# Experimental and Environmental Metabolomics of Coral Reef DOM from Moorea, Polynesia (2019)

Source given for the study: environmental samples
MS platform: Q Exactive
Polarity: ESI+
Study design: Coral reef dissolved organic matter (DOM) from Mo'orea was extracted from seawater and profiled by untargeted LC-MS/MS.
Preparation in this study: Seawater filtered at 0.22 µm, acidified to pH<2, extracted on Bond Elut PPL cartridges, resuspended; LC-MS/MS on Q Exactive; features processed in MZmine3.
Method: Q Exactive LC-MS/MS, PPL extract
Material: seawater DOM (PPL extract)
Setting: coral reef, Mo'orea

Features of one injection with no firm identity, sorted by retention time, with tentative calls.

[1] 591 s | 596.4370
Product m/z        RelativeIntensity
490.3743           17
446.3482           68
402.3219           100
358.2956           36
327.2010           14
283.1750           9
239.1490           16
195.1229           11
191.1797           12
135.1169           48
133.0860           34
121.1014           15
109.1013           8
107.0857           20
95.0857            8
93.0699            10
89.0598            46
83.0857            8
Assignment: C30H62NO10+; most likely C30H61NO10 as [M+H]+. No structure assigned.
Annotated peaks: 83.0857: C6H11+; 89.0598: C4H9O2+; 93.0699: C7H9+; 95.0857: C7H11+; 107.0857: C8H11+; 109.1013: C8H13+; 121.1014: C9H13+; 133.0860: C6H13O3+; 135.1169: C10H15+; 191.1797: C14H23+; 195.1229: C8H19O5+; 239.1490: C10H23O6+; 283.1750: C12H27O7+; 327.2010: C14H31O8+; 358.2956: C20H40NO4+; 402.3219: C22H44NO5+; 446.3482: C24H48NO6+; 490.3743: C26H52NO7+

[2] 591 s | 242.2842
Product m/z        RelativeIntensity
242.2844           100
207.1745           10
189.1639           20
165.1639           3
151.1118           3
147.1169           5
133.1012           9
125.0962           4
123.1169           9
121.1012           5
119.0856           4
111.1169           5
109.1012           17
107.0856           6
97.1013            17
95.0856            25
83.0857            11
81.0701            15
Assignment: Best ion formula, uncertain: C16H36N+.

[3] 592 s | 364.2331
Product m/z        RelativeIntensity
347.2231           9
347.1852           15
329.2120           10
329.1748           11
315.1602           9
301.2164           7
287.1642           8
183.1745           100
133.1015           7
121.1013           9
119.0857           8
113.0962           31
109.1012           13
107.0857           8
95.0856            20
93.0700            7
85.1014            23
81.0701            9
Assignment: C17H34NO7+; most likely C17H30O7 as [M+NH4]+. No structure assigned.
Annotated peaks: 81.0701: C6H9+; 85.1014: C6H13+; 93.0700: C7H9+; 95.0856: C7H11+; 107.0857: C8H11+; 109.1012: C8H13+; 113.0962: C7H13O+; 119.0857: C9H11+; 121.1013: C9H13+; 133.1015: C10H13+; 183.1745: C12H23O+

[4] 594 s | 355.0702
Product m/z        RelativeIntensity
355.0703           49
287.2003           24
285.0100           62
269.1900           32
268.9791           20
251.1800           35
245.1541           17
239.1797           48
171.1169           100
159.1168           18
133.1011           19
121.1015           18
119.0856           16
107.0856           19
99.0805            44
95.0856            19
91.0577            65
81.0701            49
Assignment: Small ions: 133.1011 C10H13+, 121.1015 C9H13+, 119.0856 C9H11+, 107.0856 C8H11+, 99.0805 C6H11O+, 95.0856 C7H11+, 81.0701 C6H9+. No formula scored well. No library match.

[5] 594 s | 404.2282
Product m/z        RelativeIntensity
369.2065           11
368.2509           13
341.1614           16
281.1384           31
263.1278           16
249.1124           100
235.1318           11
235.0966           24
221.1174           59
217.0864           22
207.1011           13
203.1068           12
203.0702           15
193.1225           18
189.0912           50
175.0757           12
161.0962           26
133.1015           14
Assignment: C19H34NO8+; most likely C19H30O8 as [M+NH4]+. No structure assigned.
Annotated peaks: 133.1015: C10H13+; 161.0962: C11H13O+; 175.0757: C11H11O2+; 189.0912: C12H13O2+; 193.1225: C12H17O2+; 203.0702: C12H11O3+; 203.1068: C13H15O2+; 207.1011: C12H15O3+; 217.0864: C13H13O3+; 221.1174: C13H17O3+

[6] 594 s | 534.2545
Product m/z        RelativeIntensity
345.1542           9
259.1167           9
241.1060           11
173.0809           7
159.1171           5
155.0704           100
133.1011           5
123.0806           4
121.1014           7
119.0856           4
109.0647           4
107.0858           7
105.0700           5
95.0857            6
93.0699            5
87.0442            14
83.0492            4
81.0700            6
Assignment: [M+NH4]+ of C24H36O12; best candidate, uncertain: CC1CC(=O)OC(C)CC(=O)OC(C)CC(=O)OC(C)CC(=O)OC(C)CC(=O)OC(C)CC(=O)O1.
Candidates for C24H36O12 [M+NH4]+, with the chance of each: 0.54 CC1CC(=O)OC(C)CC(=O)OC(C)CC(=O)OC(C)CC(=O)OC(C)CC(=O)OC(C)CC(=O)O1; 0.09 CCC1OC(=O)C(CC)OC(=O)C(CC)OC(=O)C(CC)OC(=O)C(CC)OC(=O)C(CC)OC1=O; 0.37 none of these
Annotated peaks: 81.0700: C6H9+; 83.0492: C5H7O+; 87.0442: C4H7O2+; 93.0699: C7H9+; 95.0857: C7H11+; 105.0700: C8H9+; 107.0858: C8H11+; 109.0647: C7H9O+; 119.0856: C9H11+; 121.1014: C9H13+; 123.0806: C8H11O+; 133.1011: C10H13+; 155.0704: C8H11O3+; 159.1171: C12H15+; 173.0809: C8H13O4+; 345.1542: C16H25O8+

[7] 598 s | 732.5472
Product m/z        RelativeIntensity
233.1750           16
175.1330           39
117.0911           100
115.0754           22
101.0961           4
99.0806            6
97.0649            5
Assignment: Likely PPG (12), CC(O)COC(C)COC(C)COC(C)COC(C)COC(C)COC(C)COC(C)COC(C)COC(C)COC(C)COC(C)CO (C36H74O13, [M+NH4]+). Class: Organooxygen compounds.
Candidates for C36H74O13 [M+NH4]+, with the chance of each: 0.89 PPG (12), CC(O)COC(C)COC(C)COC(C)COC(C)COC(C)COC(C)COC(C)COC(C)COC(C)COC(C)COC(C)CO; 0.11 none of these
Annotated peaks: 97.0649: C6H9O+; 99.0806: C6H11O+; 101.0961: C6H13O+; 115.0754: C6H11O2+; 117.0911: C6H13O2+; 175.1330: C9H19O3+; 233.1750: C12H25O4+

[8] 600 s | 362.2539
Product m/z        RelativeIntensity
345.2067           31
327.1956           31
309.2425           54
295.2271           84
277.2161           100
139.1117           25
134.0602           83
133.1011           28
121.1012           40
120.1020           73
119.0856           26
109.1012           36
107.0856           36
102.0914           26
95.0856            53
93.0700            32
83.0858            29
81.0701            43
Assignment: Best ion formula, uncertain: C18H36NO6+.
Annotated peaks: 81.0701: C6H9+; 83.0858: C6H11+; 93.0700: C7H9+; 95.0856: C7H11+; 107.0856: C8H11+; 109.1012: C8H13+; 119.0856: C9H11+; 121.1012: C9H13+; 133.1011: C10H13+; 139.1117: C9H15O+
